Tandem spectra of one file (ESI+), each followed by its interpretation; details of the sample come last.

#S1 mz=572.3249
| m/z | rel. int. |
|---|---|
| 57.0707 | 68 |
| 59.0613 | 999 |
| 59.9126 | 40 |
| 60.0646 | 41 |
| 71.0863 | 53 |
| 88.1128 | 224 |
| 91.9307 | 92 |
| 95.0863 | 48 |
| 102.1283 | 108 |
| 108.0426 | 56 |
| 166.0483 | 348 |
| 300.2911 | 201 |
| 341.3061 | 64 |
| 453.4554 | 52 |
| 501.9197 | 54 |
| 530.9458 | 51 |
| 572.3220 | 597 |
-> Small ions: 102.1283 C6H16N+, 88.1128 C5H14N+, 71.0863 C5H11+, 59.0613 C2H7N2+, 57.0707 C4H9+. No confident formula. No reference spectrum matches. RT = 359 s

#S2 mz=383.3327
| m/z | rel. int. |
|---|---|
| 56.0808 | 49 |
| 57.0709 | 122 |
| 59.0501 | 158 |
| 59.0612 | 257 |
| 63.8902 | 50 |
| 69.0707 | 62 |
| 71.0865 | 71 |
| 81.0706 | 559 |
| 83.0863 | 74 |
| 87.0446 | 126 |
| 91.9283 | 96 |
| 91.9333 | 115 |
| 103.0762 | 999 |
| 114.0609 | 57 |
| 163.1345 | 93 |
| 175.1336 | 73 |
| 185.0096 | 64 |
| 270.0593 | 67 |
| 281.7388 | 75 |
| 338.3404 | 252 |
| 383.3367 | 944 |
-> Small ions: 163.1345 C8H19O3+, 87.0446 C4H7O2+, 83.0863 C6H11+, 81.0706 C6H9+, 71.0865 C5H11+, 69.0707 C5H9+, 59.0612 C2H7N2+, 59.0501 C3H7O+, 57.0709 C4H9+. No confident formula. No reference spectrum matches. RT = 365 s

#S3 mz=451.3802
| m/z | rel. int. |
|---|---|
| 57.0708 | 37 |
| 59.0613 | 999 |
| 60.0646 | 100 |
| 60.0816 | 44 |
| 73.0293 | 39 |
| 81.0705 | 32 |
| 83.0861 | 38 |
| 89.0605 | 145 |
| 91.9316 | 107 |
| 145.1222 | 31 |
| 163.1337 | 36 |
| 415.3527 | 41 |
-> Ion formula probably C24H52NO6+. What was isolated is the M+1 isotope of that ion. RT = 362 s

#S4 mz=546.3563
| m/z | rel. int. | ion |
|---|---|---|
| 59.0613 | 755 |  |
| 64.0703 | 46 |  |
| 71.0863 | 65 | C5H11+ |
| 86.0971 | 367 | C5H12N+ |
| 88.1128 | 428 | C5H14N+ |
| 91.9326 | 341 |  |
| 102.1284 | 67 | C6H16N+ |
| 104.1076 | 999 | C5H14NO+ |
| 116.0550 | 57 |  |
| 146.9820 | 138 | C2H5NaO4P+ |
| 158.9968 | 65 |  |
| 184.0732 | 79 |  |
| 296.8544 | 78 |  |
| 441.2070 | 62 |  |
| 487.2818 | 471 | C23H45NaO7P+ (C3H9N lost) |
| 546.3535 | 545 | C26H54NNaO7P+ (precursor) |
-> Probably LPC 18:0, C26H54NO7P, as [M+Na]+. RT = 358 s

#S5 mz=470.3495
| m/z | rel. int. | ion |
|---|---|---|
| 57.0708 | 89 | C4H9+ |
| 59.0613 | 108 |  |
| 69.0708 | 48 | C5H9+ |
| 71.0864 | 82 | C5H11+ |
| 81.0708 | 64 | C6H9+ |
| 84.0452 | 946 | C4H6NO+ |
| 85.0290 | 101 | C4H5O2+ |
| 85.1019 | 67 | C6H13+ |
| 88.1129 | 103 | C5H14N+ |
| 91.9324 | 46 |  |
| 95.0863 | 65 | C7H11+ |
| 97.1019 | 42 | C7H13+ |
| 103.0398 | 74 | C4H7O3+ |
| 130.0502 | 63 | C5H8NO3+ |
| 186.0766 | 277 | C8H12NO4+ |
| 204.0871 | 999 | C8H14NO5+ |
| 205.0909 | 55 |  |
| 415.3576 | 50 |  |
| 416.3593 | 50 |  |
| 433.3681 | 47 |  |
| 452.3369 | 60 | C26H46NO5+ (H2O lost) |
| 470.3477 | 85 | C26H48NO6+ (precursor) |
-> [M+H]+ of C26H47NO6; probably CCCCCCCCCCCCCCCCCC(=O)OCC(O)COC(=O)C1CCC(=O)N1 or a near isomer. RT = 366 s.
Ranked candidates for C26H47NO6 [M+H]+: CCCCCCCCCCCCCCCCCC(=O)OCC(O)COC(=O)C1CCC(=O)N1: 0.74; something else: 0.26

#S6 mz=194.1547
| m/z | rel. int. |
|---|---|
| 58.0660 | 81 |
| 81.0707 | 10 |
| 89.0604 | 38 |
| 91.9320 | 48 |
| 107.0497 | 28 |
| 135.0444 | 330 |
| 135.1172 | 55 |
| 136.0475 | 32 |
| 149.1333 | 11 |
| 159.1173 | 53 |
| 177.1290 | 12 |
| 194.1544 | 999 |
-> Ion C12H20NO+, likely [M+H]+ of C12H19NO; structure open. RT = 365 s

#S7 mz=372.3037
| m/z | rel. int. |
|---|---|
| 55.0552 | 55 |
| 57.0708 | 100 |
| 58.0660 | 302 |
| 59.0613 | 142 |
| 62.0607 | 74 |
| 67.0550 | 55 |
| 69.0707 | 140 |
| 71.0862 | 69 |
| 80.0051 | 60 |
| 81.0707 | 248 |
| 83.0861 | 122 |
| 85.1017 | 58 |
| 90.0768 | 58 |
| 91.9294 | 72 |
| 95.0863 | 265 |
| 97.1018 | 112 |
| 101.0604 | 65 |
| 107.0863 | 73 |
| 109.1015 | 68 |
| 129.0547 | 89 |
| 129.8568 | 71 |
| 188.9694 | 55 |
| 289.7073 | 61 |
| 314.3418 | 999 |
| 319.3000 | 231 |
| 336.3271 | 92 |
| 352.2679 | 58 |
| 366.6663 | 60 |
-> Small ions: 109.1015 C8H13+, 107.0863 C8H11+, 97.1018 C7H13+, 95.0863 C7H11+, 85.1017 C6H13+, 83.0861 C6H11+, 81.0707 C6H9+, 71.0862 C5H11+, 69.0707 C5H9+, 67.0550 C5H7+, 62.0607 C2H8NO+, 59.0613 C2H7N2+, 58.0660 C3H8N+, 57.0708 C4H9+, 55.0552 C4H7+. No confident formula. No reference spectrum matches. RT = 369 s

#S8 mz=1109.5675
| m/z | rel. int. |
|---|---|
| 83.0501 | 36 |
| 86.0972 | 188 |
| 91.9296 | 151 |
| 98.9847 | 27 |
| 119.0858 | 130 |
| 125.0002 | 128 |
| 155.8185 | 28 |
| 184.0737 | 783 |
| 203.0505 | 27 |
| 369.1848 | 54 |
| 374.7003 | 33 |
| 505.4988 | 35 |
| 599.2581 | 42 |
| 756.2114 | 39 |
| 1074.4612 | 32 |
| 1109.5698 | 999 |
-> Small ions: 119.0858 C9H11+, 86.0972 C5H12N+. No confident formula. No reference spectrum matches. RT = 361 s

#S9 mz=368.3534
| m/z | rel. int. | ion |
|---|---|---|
| 56.0616 | 36 |  |
| 57.0708 | 50 | C4H9+ |
| 59.0613 | 106 |  |
| 67.0553 | 50 | C5H7+ |
| 69.0706 | 253 | C5H9+ |
| 83.0862 | 173 | C6H11+ |
| 88.1132 | 72 | C5H14N+ |
| 91.9309 | 76 |  |
| 95.0863 | 238 | C7H11+ |
| 97.1018 | 187 | C7H13+ |
| 100.0765 | 86 | C5H10NO+ |
| 103.0757 | 57 | C5H11O2+ |
| 112.9353 | 48 |  |
| 113.9350 | 48 |  |
| 186.0285 | 45 |  |
| 282.1230 | 45 |  |
| 309.2787 | 49 | C20H37O2+ (C3H9N lost) |
| 336.3258 | 468 | C22H42NO+ (CH4O lost) |
| 337.3299 | 101 |  |
| 351.7288 | 47 |  |
| 368.3529 | 999 | C23H46NO2+ (precursor) |
-> Ion C23H46NO2+, likely [M+H]+ of C23H45NO2; structure open. This scan alone may not settle the call. RT = 367 s

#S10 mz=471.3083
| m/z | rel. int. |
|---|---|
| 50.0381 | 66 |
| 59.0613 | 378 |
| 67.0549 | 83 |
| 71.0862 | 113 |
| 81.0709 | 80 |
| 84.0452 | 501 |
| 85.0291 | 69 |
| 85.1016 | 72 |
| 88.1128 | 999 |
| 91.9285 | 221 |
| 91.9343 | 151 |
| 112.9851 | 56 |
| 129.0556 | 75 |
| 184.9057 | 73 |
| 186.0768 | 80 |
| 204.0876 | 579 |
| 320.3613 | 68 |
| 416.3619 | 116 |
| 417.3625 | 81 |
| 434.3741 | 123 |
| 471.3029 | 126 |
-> Ion formula probably C24H48KO6+. This ion alone may not settle the call. Some main peaks are unassigned, so the spectrum may be mixed. RT = 372 s

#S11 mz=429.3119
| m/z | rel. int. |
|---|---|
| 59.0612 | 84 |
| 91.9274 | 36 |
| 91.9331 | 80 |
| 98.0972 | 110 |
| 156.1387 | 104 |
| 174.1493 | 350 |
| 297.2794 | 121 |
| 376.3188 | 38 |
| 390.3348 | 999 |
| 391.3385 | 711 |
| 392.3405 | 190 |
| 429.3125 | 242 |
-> Small ions: 98.0972 C6H12N+, 59.0612 C2H7N2+. No confident formula. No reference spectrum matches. RT = 370 s

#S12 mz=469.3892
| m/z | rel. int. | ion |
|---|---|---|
| 57.0709 | 388 | C4H9+ |
| 59.0612 | 228 |  |
| 67.0550 | 120 | C5H7+ |
| 69.0707 | 329 | C5H9+ |
| 71.0863 | 374 | C5H11+ |
| 81.0705 | 371 | C6H9+ |
| 83.0864 | 292 | C6H11+ |
| 84.0451 | 520 |  |
| 85.0292 | 440 | C4H5O2+ |
| 85.1020 | 325 | C6H13+ |
| 88.1129 | 226 |  |
| 91.9319 | 429 |  |
| 93.0704 | 94 | C7H9+ |
| 95.0864 | 354 | C7H11+ |
| 97.1017 | 295 | C7H13+ |
| 107.0862 | 117 | C8H11+ |
| 109.1018 | 251 | C8H13+ |
| 111.0447 | 193 | C6H7O2+ |
| 123.1173 | 100 | C9H15+ |
| 129.0554 | 102 | C6H9O3+ |
| 133.1016 | 111 | C10H13+ |
| 135.1177 | 188 | C10H15+ |
| 186.0768 | 226 |  |
| 204.0874 | 579 |  |
| 415.3582 | 999 | C28H47O2+ (3 H2O lost) |
| 416.3606 | 247 |  |
| 433.3682 | 936 | C28H49O3+ (2 H2O lost) |
| 434.3719 | 114 |  |
-> Ion formula probably C28H53O5+. This scan alone may not settle the call. RT = 372 s

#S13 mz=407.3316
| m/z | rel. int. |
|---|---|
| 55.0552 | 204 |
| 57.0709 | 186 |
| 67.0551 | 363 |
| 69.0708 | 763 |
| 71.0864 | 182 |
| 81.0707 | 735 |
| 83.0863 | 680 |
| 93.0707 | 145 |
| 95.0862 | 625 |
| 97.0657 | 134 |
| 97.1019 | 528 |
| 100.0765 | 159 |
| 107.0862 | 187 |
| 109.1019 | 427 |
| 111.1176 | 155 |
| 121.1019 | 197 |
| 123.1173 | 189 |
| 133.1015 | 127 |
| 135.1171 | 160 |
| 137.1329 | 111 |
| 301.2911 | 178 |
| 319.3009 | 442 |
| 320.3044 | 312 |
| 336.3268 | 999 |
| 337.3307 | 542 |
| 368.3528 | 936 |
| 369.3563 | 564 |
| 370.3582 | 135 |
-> Small ions: 137.1329 C10H17+, 135.1171 C10H15+, 133.1015 C10H13+, 123.1173 C9H15+, 121.1019 C9H13+, 111.1176 C8H15+, 109.1019 C8H13+, 107.0862 C8H11+, 97.1019 C7H13+, 95.0862 C7H11+, 93.0707 C7H9+, 83.0863 C6H11+, 81.0707 C6H9+, 71.0864 C5H11+, 69.0708 C5H9+, 67.0551 C5H7+, 57.0709 C4H9+, 55.0552 C4H7+. No confident formula. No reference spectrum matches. RT = 369 s

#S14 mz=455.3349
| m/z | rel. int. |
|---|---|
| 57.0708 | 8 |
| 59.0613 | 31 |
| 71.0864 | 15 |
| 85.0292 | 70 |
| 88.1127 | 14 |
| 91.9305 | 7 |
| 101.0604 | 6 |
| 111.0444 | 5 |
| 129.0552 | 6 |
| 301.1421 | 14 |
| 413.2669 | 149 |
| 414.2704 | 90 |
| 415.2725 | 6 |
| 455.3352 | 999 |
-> Ion formula probably C24H48NaO6+. This ion alone may not settle the call. RT = 373 s

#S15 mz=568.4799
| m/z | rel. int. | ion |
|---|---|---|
| 57.0708 | 237 | C4H9+ |
| 59.0613 | 636 |  |
| 60.8937 | 34 |  |
| 62.9192 | 34 |  |
| 71.0864 | 383 | C5H11+ |
| 73.0293 | 190 | C3H5O2+ |
| 73.0660 | 69 | C4H9O+ |
| 83.0862 | 71 | C6H11+ |
| 85.1019 | 212 | C6H13+ |
| 88.1128 | 166 |  |
| 89.0605 | 999 |  |
| 91.9277 | 91 |  |
| 91.9337 | 120 |  |
| 95.0868 | 36 |  |
| 107.0831 | 42 |  |
| 127.1236 | 39 |  |
| 133.0865 | 303 |  |
| 177.1126 | 92 |  |
| 184.0736 | 43 |  |
| 219.1965 | 38 |  |
| 313.3097 | 59 |  |
| 360.1427 | 38 |  |
| 406.6558 | 44 |  |
| 485.4268 | 41 |  |
| 551.1962 | 46 |  |
| 551.4556 | 476 | C30H63O8+ (NH3 lost) |
| 568.4756 | 79 | C30H66NO8+ (precursor) |
-> Tentatively CCCCCCCCCCCCCCCCOCCOCCOCCOCCOCCOCCOCCO or a related isomer (C30H62O8, [M+NH4]+). RT = 370 s.
Ranked candidates for C30H62O8 [M+NH4]+: CCCCCCCCCCCCCCCCOCCOCCOCCOCCOCCOCCOCCO: 0.59; something else: 0.41

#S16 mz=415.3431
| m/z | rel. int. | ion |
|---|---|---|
| 55.0551 | 40 |  |
| 57.0345 | 812 | C3H5O+ |
| 57.0709 | 504 | C4H9+ |
| 59.0613 | 80 |  |
| 67.0551 | 186 | C5H7+ |
| 69.0708 | 142 | C5H9+ |
| 71.0864 | 593 | C5H11+ |
| 75.0449 | 999 | C3H7O2+ |
| 76.0482 | 31 |  |
| 81.0707 | 305 | C6H9+ |
| 83.0862 | 272 | C6H11+ |
| 85.0656 | 46 | C5H9O+ |
| 85.1020 | 379 | C6H13+ |
| 88.1128 | 49 |  |
| 91.9321 | 107 |  |
| 95.0863 | 545 | C7H11+ |
| 97.1018 | 261 | C7H13+ |
| 109.1018 | 250 | C8H13+ |
| 111.1176 | 47 | C8H15+ |
| 119.0859 | 72 | C9H11+ |
| 123.1177 | 147 | C9H15+ |
| 131.0707 | 453 | C6H11O3+ |
| 137.1329 | 95 | C10H17+ |
| 249.2581 | 44 | C18H33+ |
| 267.2689 | 338 | C18H35O+ |
| 268.2740 | 66 |  |
| 341.3064 | 31 |  |
| 415.3424 | 517 | C24H47O5+ (precursor) |
-> Ion C24H47O5+, likely [M+H]+ of C24H46O5; structure open. RT = 368 s.
Ranked candidates for C24H48O6 [M+H-H2O]+: 3-(2,3-Dihydroxypropoxy)-2-hydroxypropyl stearate, CCCCCCCCCCCCCCCCCC(=O)OCC(O)COCC(O)CO: 0.11; [2-(2,3-dihydroxypropoxy)-3-hydroxypropyl] octadecanoate, CCCCCCCCCCCCCCCCCC(=O)OCC(CO)OCC(O)CO: 0.03; something else: 0.86

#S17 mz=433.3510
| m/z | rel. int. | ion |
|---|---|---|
| 57.0344 | 469 | C3H5O+ |
| 57.0708 | 649 | C4H9+ |
| 59.0613 | 203 |  |
| 67.0550 | 182 | C5H7+ |
| 69.0708 | 161 | C5H9+ |
| 71.0864 | 614 | C5H11+ |
| 75.0448 | 661 | C3H7O2+ |
| 81.0706 | 226 | C6H9+ |
| 83.0864 | 211 | C6H11+ |
| 85.1020 | 389 | C6H13+ |
| 95.0865 | 476 | C7H11+ |
| 97.1018 | 223 | C7H13+ |
| 109.1017 | 240 | C8H13+ |
| 123.1175 | 79 | C9H15+ |
| 131.0709 | 308 | C6H11O3+ |
| 137.1326 | 49 | C10H17+ |
| 144.1499 | 46 |  |
| 149.0233 | 43 |  |
| 149.0815 | 45 | C6H13O4+ |
| 153.8228 | 46 |  |
| 203.7831 | 45 |  |
| 267.2686 | 271 | C18H35O+ |
| 295.1730 | 43 |  |
| 320.7626 | 40 |  |
| 341.3061 | 999 | C21H41O3+ (C3H8O3 lost) |
| 342.3101 | 160 |  |
| 415.3435 | 857 | C24H47O5+ (H2O lost) |
| 416.3464 | 90 |  |
-> Tentatively 3-(2,3-Dihydroxypropoxy)-2-hydroxypropyl stearate, CCCCCCCCCCCCCCCCCC(=O)OCC(O)COCC(O)CO or a related isomer (C24H48O6, [M+H]+). Class: Glycerolipids. RT = 366 s.
Ranked candidates for C24H48O6 [M+H]+: 3-(2,3-Dihydroxypropoxy)-2-hydroxypropyl stearate, CCCCCCCCCCCCCCCCCC(=O)OCC(O)COCC(O)CO: 0.58; [2-(2,3-dihydroxypropoxy)-3-hydroxypropyl] octadecanoate, CCCCCCCCCCCCCCCCCC(=O)OCC(CO)OCC(O)CO: 0.07; CCCCCCCCCCCCCCCCCC(=O)OC(CO)COCC(O)CO: 0.06; CC(C)CCCCCCCCCCCCCCC(=O)OCC(O)COCC(O)CO: 0.03; something else: 0.26

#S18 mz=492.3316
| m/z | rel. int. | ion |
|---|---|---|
| 59.0613 | 323 |  |
| 60.0816 | 44 | C3H10N+ |
| 88.1128 | 999 | C5H14N+ |
| 89.1161 | 73 |  |
| 102.1284 | 689 | C6H16N+ |
| 492.3298 | 108 | C26H47NNaO6+ (precursor) |
-> Tentatively CCCCCCCCCCCCCCCCCC(=O)OCC(O)COC(=O)C1CCC(=O)N1 or a related isomer (C26H47NO6, [M+Na]+). This ion alone may not settle the call. RT = 368 s

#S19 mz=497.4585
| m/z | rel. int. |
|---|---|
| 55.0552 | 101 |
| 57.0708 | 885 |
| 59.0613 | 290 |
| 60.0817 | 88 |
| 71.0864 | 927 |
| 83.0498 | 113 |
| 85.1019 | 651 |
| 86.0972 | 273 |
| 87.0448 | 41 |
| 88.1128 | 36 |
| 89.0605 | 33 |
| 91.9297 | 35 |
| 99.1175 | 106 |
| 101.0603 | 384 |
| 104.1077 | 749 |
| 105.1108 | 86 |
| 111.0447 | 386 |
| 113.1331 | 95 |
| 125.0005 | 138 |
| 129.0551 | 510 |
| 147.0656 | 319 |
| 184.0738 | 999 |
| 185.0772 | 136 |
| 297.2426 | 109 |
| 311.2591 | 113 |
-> Small ions: 113.1331 C8H17+, 104.1077 C5H14NO+, 99.1175 C7H15+, 86.0972 C5H12N+, 85.1019 C6H13+, 71.0864 C5H11+, 60.0817 C3H10N+, 59.0613 C2H7N2+, 57.0708 C4H9+, 55.0552 C4H7+. Possible markers: 104.1077 (choline). No confident formula. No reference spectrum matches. RT = 360 s

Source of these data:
Source: Homo sapiens
Instrument: Q-Exactive
Preparation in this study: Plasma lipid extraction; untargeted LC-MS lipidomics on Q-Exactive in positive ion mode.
Material: plasma
Clinical group: normal control
Method: positive mode LC-MS, Q-Exactive
Title: Systematic analyses of early-stage lung cancer by scRNA-seq and lipidomic reveals aberrant lipid metabolism as detection biomarkers
